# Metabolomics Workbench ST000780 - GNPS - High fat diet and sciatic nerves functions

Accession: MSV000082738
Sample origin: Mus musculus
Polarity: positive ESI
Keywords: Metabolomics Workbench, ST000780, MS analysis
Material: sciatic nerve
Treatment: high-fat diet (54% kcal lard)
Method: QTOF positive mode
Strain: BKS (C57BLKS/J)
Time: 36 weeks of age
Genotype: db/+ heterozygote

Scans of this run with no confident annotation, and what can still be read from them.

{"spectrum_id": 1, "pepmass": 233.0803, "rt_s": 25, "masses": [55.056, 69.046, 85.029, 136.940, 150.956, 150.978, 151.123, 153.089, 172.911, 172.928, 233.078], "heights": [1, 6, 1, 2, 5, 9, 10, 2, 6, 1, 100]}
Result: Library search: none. No formula scored well. Fragments with one fitting formula: 85.029 C4H5O2+, 69.046 C3H5N2+.

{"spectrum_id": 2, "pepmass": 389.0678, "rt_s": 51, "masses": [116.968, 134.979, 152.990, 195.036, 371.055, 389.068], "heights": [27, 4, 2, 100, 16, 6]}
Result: Possibly a dimer of the ion at 195.036. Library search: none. Ranked ion formulas (unconfirmed): C13H18N4O6PS+, score 0.22.

{"spectrum_id": 3, "pepmass": 522.2855, "rt_s": 65, "masses": [100.109, 105.071, 119.048, 155.009, 195.039, 245.226, 263.234, 265.104, 337.274, 417.253, 504.250, 504.271, 505.223, 522.283], "heights": [4, 8, 5, 8, 4, 7, 14, 4, 48, 6, 6, 4, 36, 100], "ann": ["", "C8H9+", "C8H7O+", "", "", "", "C16H32NaO+", "", "", "", "", "", "", "C26H45NNaO6S+ precursor"]}
Result: Best ion formula, uncertain: C26H45NNaO6S+. (p = 0.66)

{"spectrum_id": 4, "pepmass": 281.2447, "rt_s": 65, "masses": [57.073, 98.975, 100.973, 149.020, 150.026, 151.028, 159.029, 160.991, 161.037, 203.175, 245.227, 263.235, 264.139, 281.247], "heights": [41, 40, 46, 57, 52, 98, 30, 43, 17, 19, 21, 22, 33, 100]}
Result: Best ion formula, uncertain: C18H33O2+. Another ion of the same compound would help confirm this.

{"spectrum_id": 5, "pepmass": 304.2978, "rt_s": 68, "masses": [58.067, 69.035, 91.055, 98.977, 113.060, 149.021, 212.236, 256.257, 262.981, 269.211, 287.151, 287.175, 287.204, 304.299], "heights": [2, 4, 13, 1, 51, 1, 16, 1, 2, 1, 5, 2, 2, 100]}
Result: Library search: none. No formula scored well. Fragments with one fitting formula: 91.055 C7H7+, 69.035 C4H5O+. Commonly read as 91.055 (benzyl or tropylium), though other structures fit.

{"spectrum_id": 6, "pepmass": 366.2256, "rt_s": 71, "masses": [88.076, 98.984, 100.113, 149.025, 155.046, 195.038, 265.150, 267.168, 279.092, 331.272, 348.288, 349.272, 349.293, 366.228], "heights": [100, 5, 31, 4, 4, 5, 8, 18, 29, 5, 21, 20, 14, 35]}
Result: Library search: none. No formula scored well. Fragments with one fitting formula: 100.113 C6H14N+, 88.076 C4H10NO+.

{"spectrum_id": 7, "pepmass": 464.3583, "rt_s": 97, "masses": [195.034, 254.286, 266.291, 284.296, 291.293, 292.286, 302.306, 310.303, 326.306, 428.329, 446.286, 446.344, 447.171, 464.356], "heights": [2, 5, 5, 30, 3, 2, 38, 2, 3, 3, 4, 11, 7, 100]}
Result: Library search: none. No formula scored well. Precursor loses C6H10O5 to 302.306, C6H12O6 to 284.296.

{"spectrum_id": 8, "pepmass": 604.4432, "rt_s": 100, "masses": [89.061, 133.087, 146.985, 177.111, 221.138, 261.221, 305.249, 447.258, 485.263, 507.436, 544.333, 546.355, 587.413, 604.438], "heights": [2, 3, 1, 2, 1, 4, 5, 6, 2, 2, 12, 9, 23, 100], "ann": ["", "", "", "", "", "C18H29O+", "C20H33O2+", "C22H39O9+", "", "", "", "", "C32H59O9+ loss of NH3", "C32H62NO9+ precursor"]}
Result: Best ion formula, uncertain: C32H62NO9+. (p = 0.59).
Chance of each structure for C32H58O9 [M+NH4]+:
  CCCCCCCCCCc1ccc(OCCOCCOCCOCCOCCOCCOCCOCCO)cc1 (in silico): 0.17
  something else: 0.83

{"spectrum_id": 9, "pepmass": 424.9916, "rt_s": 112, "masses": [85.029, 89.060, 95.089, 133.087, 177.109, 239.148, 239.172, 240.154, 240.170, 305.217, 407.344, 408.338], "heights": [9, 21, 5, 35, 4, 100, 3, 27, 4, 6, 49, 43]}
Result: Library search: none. No formula scored well. Fragments with one fitting formula: 133.087 C6H13O3+, 89.060 C4H9O2+, 85.029 C4H5O2+. Commonly read as 133.087 (polyethylene glycol unit), 89.060 (polyethylene glycol unit), though other structures fit.

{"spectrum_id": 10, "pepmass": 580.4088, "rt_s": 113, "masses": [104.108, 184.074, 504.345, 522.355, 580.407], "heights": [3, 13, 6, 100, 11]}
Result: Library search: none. No formula scored well.

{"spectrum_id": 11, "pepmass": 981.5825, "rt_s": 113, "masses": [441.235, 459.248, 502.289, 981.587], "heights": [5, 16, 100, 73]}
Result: Best ion formula, uncertain: C46H92N2NaO14P2+. This scan alone may not settle the call. (p = 0.69)

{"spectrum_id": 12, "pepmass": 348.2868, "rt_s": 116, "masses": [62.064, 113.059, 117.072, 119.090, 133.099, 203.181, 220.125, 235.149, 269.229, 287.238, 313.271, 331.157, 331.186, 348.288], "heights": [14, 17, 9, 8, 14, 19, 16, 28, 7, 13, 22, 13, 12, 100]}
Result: Best ion formula, uncertain: C22H38NO2+. This scan alone may not settle the call.

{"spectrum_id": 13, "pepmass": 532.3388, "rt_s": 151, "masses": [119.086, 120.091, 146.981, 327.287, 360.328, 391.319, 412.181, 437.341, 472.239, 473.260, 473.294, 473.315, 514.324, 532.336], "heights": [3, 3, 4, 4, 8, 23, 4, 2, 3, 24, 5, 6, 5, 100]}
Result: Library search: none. No formula scored well. Precursor loses C2H8NO4P to 391.319. Fragments with one fitting formula: 119.086 C9H11+.

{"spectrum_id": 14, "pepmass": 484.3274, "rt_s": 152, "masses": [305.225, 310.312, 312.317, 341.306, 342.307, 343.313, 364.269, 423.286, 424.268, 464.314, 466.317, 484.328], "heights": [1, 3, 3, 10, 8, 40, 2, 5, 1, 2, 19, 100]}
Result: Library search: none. No formula scored well. Precursor loses H2O to 466.317, C2H8NO4P to 343.313.

{"spectrum_id": 15, "pepmass": 580.3560, "rt_s": 163, "masses": [106.050, 155.010, 173.024, 321.314, 394.108, 395.351, 408.350, 439.340, 475.316, 520.264, 537.288, 562.354, 563.167, 580.361], "heights": [3, 4, 3, 7, 3, 62, 9, 3, 15, 2, 9, 24, 5, 100], "ann": ["C3H8NO3+", "C3H8O5P+", "", "C22H41O+", "", "C25H47O3+", "C25H46NO3+", "C26H47O5+", "", "", "", "C28H53NO8P+ loss of H2O", "", "C28H55NO9P+ precursor"]}
Result: Tentatively the lipid LPS 22:1 (C28H54NO9P, [M+H]+). (p = 0.63)

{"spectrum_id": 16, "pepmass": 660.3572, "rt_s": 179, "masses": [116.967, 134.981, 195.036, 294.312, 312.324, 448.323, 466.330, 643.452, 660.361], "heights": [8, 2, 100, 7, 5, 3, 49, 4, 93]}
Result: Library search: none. Ranked ion formulas (unconfirmed): C32H54NO13+, score 0.10.

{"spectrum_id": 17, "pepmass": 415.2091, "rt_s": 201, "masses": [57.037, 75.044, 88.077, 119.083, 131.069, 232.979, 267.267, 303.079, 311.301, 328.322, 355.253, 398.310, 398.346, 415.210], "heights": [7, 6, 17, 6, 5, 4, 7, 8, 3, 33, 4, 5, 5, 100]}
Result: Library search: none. No formula scored well. Fragments with one fitting formula: 88.077 C4H10NO+, 75.044 C3H7O2+.

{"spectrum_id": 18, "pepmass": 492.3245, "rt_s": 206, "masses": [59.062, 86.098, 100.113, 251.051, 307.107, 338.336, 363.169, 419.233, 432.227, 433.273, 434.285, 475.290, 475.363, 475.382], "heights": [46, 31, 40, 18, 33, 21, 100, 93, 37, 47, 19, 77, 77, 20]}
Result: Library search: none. No formula scored well. Fragments with one fitting formula: 100.113 C6H14N+, 86.098 C5H12N+, 59.062 C2H7N2+. Commonly read as 86.098 (leucine or isoleucine immonium), though other structures fit.

{"spectrum_id": 19, "pepmass": 600.4000, "rt_s": 215, "masses": [104.108, 146.980, 177.091, 395.355, 415.251, 425.317, 463.002, 475.014, 497.310, 540.238, 541.327, 583.458, 598.483, 600.401], "heights": [3, 1, 1, 2, 3, 1, 3, 2, 1, 1, 32, 2, 2, 100], "ann": ["C5H14NO+", "", "", "", "", "", "", "", "", "", "C27H51NaO7P+ loss of C3H9N", "", "", "C30H60NNaO7P+ precursor"]}
Result: Likely the lipid LPC 22:1 (C30H60NO7P, [M+Na]+). (p = 0.85)

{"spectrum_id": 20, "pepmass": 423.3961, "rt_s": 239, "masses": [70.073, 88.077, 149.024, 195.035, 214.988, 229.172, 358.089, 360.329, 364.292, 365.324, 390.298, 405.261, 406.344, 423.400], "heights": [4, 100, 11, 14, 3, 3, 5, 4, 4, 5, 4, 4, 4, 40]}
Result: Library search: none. Ranked ion formulas (unconfirmed): C26H51N2O2+, score 0.17. Fragments with one fitting formula: 88.077 C4H10NO+.

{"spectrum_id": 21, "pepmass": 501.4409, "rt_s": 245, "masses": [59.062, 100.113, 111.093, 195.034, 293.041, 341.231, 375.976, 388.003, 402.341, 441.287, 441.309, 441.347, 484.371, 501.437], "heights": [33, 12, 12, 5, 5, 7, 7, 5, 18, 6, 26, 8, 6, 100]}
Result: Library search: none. No formula scored well. Fragments with one fitting formula: 111.093 C6H11N2+, 100.113 C6H14N+.

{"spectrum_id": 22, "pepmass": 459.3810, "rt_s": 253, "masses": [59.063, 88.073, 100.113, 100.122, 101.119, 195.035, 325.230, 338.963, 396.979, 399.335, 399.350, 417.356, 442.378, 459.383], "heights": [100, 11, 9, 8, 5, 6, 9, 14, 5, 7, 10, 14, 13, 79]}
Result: Best ion formula, uncertain: C25H51N2O5+. Another ion of the same compound would help confirm this.

{"spectrum_id": 23, "pepmass": 388.3437, "rt_s": 257, "masses": [57.073, 71.088, 83.050, 101.061, 111.045, 129.055, 147.065, 241.181, 259.191, 371.228, 371.316], "heights": [3, 3, 2, 14, 17, 66, 20, 20, 24, 14, 100], "ann": ["", "", "", "C5H9O2+", "C6H7O2+", "C6H9O3+", "C6H11O4+", "", "C14H27O4+", "", "C22H43O4+ loss of NH3"]}
Result: [M+NH4]+ of C22H42O4, probably Di(2-ethylhexyl) adipate, CCCCC(CC)COC(=O)CCCCC(=O)OCC(CC)CCCC. Class: Fatty Acyls. (p = 0.85).
Chance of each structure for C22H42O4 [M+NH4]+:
  Di(2-ethylhexyl) adipate, CCCCC(CC)COC(=O)CCCCC(=O)OCC(CC)CCCC: 0.85
  Dioctyl adipate, CCCCCCCCOC(=O)CCCCC(=O)OCCCCCCCC: 0.07
  something else: 0.08

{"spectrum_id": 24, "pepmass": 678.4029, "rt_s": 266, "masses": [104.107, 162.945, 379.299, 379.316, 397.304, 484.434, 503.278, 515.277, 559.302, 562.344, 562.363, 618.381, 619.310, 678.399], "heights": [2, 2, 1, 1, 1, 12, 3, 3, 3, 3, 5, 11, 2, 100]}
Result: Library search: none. No formula scored well. Precursor loses C2H4O2 to 618.381. Fragments with one fitting formula: 104.107 C5H14NO+. Commonly read as 104.107 (choline), though other structures fit.

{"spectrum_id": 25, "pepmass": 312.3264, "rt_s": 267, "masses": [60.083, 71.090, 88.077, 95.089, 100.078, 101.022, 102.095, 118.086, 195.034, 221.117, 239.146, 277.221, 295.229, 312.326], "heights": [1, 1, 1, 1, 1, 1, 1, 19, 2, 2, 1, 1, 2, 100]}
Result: Best ion formula, uncertain: C20H42NO+. The call may need more than this one scan.

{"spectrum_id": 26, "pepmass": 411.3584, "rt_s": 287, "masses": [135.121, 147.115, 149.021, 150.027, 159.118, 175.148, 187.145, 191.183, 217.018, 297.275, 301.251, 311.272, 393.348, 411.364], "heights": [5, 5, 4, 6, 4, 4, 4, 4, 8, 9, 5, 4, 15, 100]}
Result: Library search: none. No formula scored well. Precursor loses H2O to 393.348. Fragments with one fitting formula: 159.118 C12H15+.

{"spectrum_id": 27, "pepmass": 565.2512, "rt_s": 290, "masses": [215.144, 223.052, 241.062, 271.205, 279.114, 297.125, 335.179, 371.056, 397.058, 413.325, 431.339, 453.122, 509.184, 565.246], "heights": [3, 16, 1, 4, 10, 2, 7, 5, 5, 3, 4, 20, 71, 100], "ann": ["C15H19O+", "C11H12O3P+", "", "C19H27O+", "", "", "", "", "C17H19O7P2+", "", "", "C21H27O7P2+", "C25H35O7P2+ loss of C4H8", "C29H43O7P2+ precursor"]}
Result: Best ion formula, uncertain: C29H43O7P2+. (p = 0.58)

{"spectrum_id": 28, "pepmass": 802.5096, "rt_s": 297, "masses": [184.073, 525.478, 722.551, 802.505], "heights": [3, 3, 100, 12], "ann": ["", "", "C40H77NNaO8+ loss of SO3", "C40H77NNaO11S+ precursor"]}
Result: Tentatively the lipid SHexCer 34:1;O2 (C40H77NO11S, [M+Na]+). (p = 0.68)

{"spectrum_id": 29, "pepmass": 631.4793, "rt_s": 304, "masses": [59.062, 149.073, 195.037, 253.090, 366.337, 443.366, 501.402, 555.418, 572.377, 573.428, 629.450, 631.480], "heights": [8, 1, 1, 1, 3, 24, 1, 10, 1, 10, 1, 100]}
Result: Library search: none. Ranked ion formulas (unconfirmed): C34H68N2O6P+, score 0.27.
